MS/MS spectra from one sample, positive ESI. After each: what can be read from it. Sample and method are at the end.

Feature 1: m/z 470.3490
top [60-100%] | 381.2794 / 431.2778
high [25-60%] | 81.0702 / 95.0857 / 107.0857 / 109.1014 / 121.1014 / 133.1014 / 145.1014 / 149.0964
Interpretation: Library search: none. No formula scored well. By mass alone: 149.0964 C10H13O+, 145.1014 C11H13+, 133.1014 C10H13+, 109.1014 C8H13+, 107.0857 C8H11+, 95.0857 C7H11+, 81.0702 C6H9+. RT 226 s.

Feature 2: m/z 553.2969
top [60-100%] | 85.0286 [C4H5O2+]
high [25-60%] | 130.0501 [C5H8NO3+]
mid [5-25%] | 60.0813 [C3H10N+] / 81.0701 [C6H9+] / 86.0966 [C5H12N+] / 93.0700 [C7H9+] / 95.0857 [C7H11+] / 104.1071 [C5H14NO+] / 119.0858 [C9H11+] / 184.0735 [C10H11NNaO+]
Interpretation: Tentative composition C23H42N6NaO8+. This spectrum alone may not be enough to confirm it. RT 229 s.

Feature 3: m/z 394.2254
top [60-100%] | 81.0701 [C6H9+] / 95.0856 [C7H11+] / 277.2166 / 341.2480
high [25-60%] | 67.0547 [C5H7+] / 70.0656 / 93.0700 [C7H9+] / 100.0758 / 109.1014 [C8H13+] / 279.2322
Interpretation: Tentative composition C18H36NO6S+. RT 229 s.

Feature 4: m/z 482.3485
top [60-100%] | 75.0267 / 317.0661
high [25-60%] | 81.0701 [C6H9+] / 95.0857 [C7H11+] / 126.0222 / 175.1120 [C12H15O+]
mid [5-25%] | 107.0857 [C8H11+] / 109.1013 [C8H13+] / 121.1013 / 147.1170 [C11H15+]
Interpretation: Likely formula C27H44O6 ([M+NH4]+, ion C27H48NO6+). A better scan would help confirm this. RT 227 s.

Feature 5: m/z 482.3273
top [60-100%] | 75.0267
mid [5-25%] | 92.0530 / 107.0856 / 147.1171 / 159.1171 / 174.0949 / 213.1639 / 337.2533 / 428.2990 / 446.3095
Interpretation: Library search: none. No formula scored well. By mass alone: 159.1171 C12H15+, 147.1171 C11H15+, 107.0856 C8H11+. RT 229 s.

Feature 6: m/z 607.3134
top [60-100%] | 166.0865 [C9H12NO2+]
mid [5-25%] | 148.0760 [C9H10NO+] / 167.0898 / 168.1022 [C9H14NO2+] / 180.1022 [C10H14NO2+] / 197.0811 [C10H13O4+] / 273.1602 [C16H21N2O2+] / 291.1707 [C16H23N2O3+]
low [0-5%] | 148.0042 / 303.1706
Interpretation: Tentative composition C33H43N4O7+. Class: Tetrapyrroles and derivatives. RT 226 s.

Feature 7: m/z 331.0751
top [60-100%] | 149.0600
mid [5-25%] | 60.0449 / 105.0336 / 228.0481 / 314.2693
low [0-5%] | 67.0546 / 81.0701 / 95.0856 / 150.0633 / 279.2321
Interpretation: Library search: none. Tentative formulas, best first: C16H15N2O4S+, score 0.70; C10H16N2NaO9+, score 0.22. The first would be C16H14N2O4S as [M+H]+. If C16H15N2O4S+: main product ions: 228.0481 C13H10NOS+, 149.0600 C9H9O2+, 105.0336 C7H5O+, 81.0701 C6H9+, 60.0449 C2H6NO+. RT 226 s.

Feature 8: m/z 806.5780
top [60-100%] | 341.2480 [C23H33O2+]
high [25-60%] | 359.2586 [C23H35O3+]
mid [5-25%] | 323.2375 [C23H31O+] / 342.2516 / 360.2621 / 377.2692 [C23H37O4+] / 412.3064 [C23H42NO5+]
low [0-5%] | 159.1172 / 213.1279 / 281.2272 [C21H29+]
Interpretation: Likely Norcholic acid, CC(CC(=O)O)C1CCC2C3C(O)CC4CC(O)CCC4(C)C3CC(O)C12C or a close isomer (C23H38O5, [2M+NH4]+). Class: Steroids and steroid derivatives. This ion alone may not settle the call. RT 231 s.

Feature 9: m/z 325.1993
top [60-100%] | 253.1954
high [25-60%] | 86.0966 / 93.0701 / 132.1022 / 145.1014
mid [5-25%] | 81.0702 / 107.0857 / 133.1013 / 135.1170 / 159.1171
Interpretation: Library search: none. No formula scored well. By mass alone: 159.1171 C12H15+, 145.1014 C11H13+, 135.1170 C10H15+, 133.1013 C10H13+, 132.1022 C6H14NO2+, 107.0857 C8H11+, 93.0701 C7H9+, 86.0966 C5H12N+, 81.0702 C6H9+. Commonly read as 86.0966 (leucine or isoleucine immonium), though other structures fit. RT 227 s.

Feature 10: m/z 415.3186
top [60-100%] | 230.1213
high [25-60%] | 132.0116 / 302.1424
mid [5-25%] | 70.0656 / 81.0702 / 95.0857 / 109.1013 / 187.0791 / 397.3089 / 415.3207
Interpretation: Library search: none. No formula scored well. Precursor loses H2O to 397.3089. By mass alone: 109.1013 C8H13+, 95.0857 C7H11+, 81.0702 C6H9+, 70.0656 C4H8N+. Commonly read as 70.0656 (proline immonium), though other structures fit. RT 227 s.

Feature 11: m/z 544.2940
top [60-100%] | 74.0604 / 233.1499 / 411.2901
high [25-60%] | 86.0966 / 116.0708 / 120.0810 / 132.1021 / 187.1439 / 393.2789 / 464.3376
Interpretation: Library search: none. No formula scored well. Precursor loses SO3 to 464.3376. By mass alone: 132.1021 C6H14NO2+, 120.0810 C8H10N+, 116.0708 C5H10NO2+, 86.0966 C5H12N+, 74.0604 C3H8NO+. Commonly read as 120.0810 (phenylalanine immonium), 86.0966 (leucine or isoleucine immonium), though other structures fit. RT 230 s.

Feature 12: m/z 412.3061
top [60-100%] | 341.2480 [C23H33O2+]
high [25-60%] | 342.2513 / 359.2585 [C23H35O3+]
mid [5-25%] | 159.1171 [C12H15+] / 213.1277 [C15H17O+] / 281.2267 [C21H29+] / 323.2374 [C23H31O+] / 360.2620
low [0-5%] | 213.1640 [C16H21+] / 231.1383
Interpretation: [M+NH4]+ of C23H38O5; best candidate, uncertain: Norcholic acid, CC(CC(=O)O)C1CCC2C3C(O)CC4CC(O)CCC4(C)C3CC(O)C12C. Class: Steroids and steroid derivatives. RT 230 s.
Chance of each structure for C23H38O5 [M+NH4]+: Norcholic acid, CC(CC(=O)O)C1CCC2C3C(O)CC4CC(O)CCC4(C)C3CC(O)C12C: 0.53; CC(CCC(=O)O)C1CCC2C1C(O)CC1C2C(O)CC2CC(O)CCC21C: 0.08; CC(CCC(=O)O)C1CCC2C3C(O)CC4CC(O)CCC4C3CC(O)C12C: 0.05; Noravicholic acid, CC(CC(=O)O)C1C(O)CC2C3C(O)CC4CC(O)CCC4(C)C3CCC21C: 0.04; CC(CCC(=O)O)C1C(O)CC2C1CCC1C2C(O)CC2CC(O)CCC21C: 0.04; other: 0.26

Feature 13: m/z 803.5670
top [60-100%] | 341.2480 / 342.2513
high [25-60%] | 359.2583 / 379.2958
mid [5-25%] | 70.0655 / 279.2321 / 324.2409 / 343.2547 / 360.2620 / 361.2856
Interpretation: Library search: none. No formula scored well. By mass alone: 70.0655 C4H8N+. Commonly read as 70.0655 (proline immonium), though other structures fit. RT 231 s.

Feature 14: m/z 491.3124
top [60-100%] | 84.0810 [C5H10N+] / 86.0966 [C5H12N+] / 149.0963 [C10H13O+] / 189.1276 [C13H17O+]
high [25-60%] | 81.0701 [C6H9+] / 95.0857 [C7H11+] / 104.1071 [C5H14NO+] / 107.0857 [C8H11+] / 109.1013 [C8H13+] / 121.1013
Interpretation: Tentative composition C27H43N2O6+. A better scan would help confirm this. RT 232 s.

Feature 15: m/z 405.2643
top [60-100%] | 353.2481
high [25-60%] | 81.0701 [C6H9+] / 95.0857 [C7H11+] / 107.0857 [C8H11+] / 109.1015 [C8H13+] / 159.1172 [C12H15+] / 351.2332 [C24H31O2+] / 369.2431 [C24H33O3+] / 371.2590 / 387.2534 [C24H35O4+]
Interpretation: Ion formula C24H37O5+; adduct and structure open. Class: Steroids and steroid derivatives. RT 226 s.

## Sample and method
Sample origin: Mus musculus
MS platform: Q Exactive
Preparation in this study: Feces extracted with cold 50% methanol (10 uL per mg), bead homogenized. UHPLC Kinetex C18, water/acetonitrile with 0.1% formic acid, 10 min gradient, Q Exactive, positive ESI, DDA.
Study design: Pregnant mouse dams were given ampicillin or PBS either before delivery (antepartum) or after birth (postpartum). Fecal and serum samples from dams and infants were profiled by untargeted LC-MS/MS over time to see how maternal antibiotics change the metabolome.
Run details: material: feces; method: C18 positive mode DDA Q Exactive
Study: Maternal Infant Mouse Antibiotics
